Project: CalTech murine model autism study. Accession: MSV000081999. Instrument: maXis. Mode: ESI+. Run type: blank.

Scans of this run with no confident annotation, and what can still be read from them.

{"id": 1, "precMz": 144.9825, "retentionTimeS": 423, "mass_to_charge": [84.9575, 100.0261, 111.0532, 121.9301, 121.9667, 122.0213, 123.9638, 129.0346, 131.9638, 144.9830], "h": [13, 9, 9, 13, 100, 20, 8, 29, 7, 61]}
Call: Likely inorganic or metal-containing ion. This scan alone may not settle the call.

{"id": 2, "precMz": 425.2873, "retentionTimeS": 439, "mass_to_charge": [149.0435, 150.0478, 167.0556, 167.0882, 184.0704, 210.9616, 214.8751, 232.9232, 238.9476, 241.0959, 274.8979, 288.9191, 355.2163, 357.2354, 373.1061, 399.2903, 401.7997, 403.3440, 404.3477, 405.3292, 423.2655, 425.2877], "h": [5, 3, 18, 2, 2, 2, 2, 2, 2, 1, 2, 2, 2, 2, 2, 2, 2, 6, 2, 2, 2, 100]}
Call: [M+Na]+ of C22H42O6; a weak lead is Triethylene glycol bis(2-ethylhexanoate), CCCCC(CC)C(=O)OCCOCCOCCOC(=O)C(CC)CCCC or something close to it. This ion alone may not settle the call.
Peak assignments: 149.0435 C5H9O5+; 167.0556 C5H11O6+; 425.2877 C22H42NaO6+ (precursor)

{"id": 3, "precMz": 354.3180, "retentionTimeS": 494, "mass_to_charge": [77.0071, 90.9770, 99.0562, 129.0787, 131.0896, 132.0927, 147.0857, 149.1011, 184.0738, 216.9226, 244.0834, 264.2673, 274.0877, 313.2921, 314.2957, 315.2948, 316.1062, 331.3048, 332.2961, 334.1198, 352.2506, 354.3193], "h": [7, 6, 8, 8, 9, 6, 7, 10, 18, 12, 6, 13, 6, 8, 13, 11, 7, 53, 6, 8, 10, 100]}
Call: Small ions: 99.0562 C4H7N2O+. No confident formula. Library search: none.

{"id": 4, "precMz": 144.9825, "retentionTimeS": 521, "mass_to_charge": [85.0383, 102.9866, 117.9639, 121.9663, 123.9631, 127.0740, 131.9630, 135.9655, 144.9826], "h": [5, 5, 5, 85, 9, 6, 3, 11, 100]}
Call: Likely inorganic or metal-containing ion.

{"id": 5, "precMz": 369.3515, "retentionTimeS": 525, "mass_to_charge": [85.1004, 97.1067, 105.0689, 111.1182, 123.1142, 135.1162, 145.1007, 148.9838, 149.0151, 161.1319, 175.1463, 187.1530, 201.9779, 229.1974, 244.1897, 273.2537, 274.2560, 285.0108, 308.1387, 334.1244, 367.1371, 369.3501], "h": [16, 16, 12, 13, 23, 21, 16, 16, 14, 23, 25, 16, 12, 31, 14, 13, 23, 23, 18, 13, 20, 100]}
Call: Small ions: 161.1319 C12H17+, 145.1007 C11H13+, 135.1162 C10H15+, 85.1004 C6H13+. No confident formula. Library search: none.

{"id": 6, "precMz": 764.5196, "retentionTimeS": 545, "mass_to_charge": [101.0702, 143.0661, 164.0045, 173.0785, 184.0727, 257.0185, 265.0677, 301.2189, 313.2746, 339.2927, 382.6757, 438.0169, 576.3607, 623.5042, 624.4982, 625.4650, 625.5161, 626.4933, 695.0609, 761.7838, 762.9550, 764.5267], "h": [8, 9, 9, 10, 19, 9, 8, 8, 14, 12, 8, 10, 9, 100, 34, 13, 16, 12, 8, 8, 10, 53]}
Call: Tentative composition C43H75NO8P+. Likely class: Glycerophospholipids.
Peak assignments: 184.0727 C5H15NO4P+; 257.0185 C10H10O6P+; 313.2746 C19H37O3+; 576.3607 C29H55NO8P+; 623.5042 C41H67O4+; 625.5161 C41H69O4+; 764.5267 C43H75NO8P+ (precursor)

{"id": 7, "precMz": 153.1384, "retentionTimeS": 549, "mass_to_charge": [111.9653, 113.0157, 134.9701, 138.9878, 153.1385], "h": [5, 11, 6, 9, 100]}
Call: Tentative composition C9H17N2+. This scan alone may not settle the call.

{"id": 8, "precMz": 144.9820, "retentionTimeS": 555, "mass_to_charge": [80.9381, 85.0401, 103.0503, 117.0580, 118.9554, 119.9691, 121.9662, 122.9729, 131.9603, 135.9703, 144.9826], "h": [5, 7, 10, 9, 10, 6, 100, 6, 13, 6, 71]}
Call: Likely inorganic or metal-containing ion.

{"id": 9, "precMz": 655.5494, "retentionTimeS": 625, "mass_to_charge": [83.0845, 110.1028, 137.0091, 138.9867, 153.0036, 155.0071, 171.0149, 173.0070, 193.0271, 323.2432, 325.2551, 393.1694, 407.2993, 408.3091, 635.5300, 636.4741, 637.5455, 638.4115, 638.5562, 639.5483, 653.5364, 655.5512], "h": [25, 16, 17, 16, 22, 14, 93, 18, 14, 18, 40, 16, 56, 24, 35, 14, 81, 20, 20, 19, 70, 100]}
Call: Small ions: 83.0845 C6H11+. No confident formula. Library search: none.

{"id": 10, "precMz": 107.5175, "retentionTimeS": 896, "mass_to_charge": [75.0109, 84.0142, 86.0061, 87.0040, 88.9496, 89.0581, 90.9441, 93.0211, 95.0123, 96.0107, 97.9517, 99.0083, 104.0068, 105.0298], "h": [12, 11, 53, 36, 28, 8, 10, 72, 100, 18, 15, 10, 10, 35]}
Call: No confident formula. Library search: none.

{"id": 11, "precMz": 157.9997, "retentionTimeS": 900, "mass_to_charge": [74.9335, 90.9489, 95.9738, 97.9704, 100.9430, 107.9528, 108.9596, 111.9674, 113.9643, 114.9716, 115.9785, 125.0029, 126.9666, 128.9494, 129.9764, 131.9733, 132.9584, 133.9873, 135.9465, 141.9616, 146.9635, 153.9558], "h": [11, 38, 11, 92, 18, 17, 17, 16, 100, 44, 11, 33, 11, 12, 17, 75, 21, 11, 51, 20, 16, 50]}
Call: Likely inorganic or metal-containing ion.

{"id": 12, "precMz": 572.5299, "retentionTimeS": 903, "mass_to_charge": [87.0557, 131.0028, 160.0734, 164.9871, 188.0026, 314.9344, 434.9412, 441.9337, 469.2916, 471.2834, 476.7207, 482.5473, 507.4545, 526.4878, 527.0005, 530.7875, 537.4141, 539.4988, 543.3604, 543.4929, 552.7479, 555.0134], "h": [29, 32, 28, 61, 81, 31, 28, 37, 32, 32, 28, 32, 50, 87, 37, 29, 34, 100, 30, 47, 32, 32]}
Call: Precursor loses C2H6O to 526.4878. Small ions: 87.0557 C3H7N2O+. No confident formula. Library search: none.
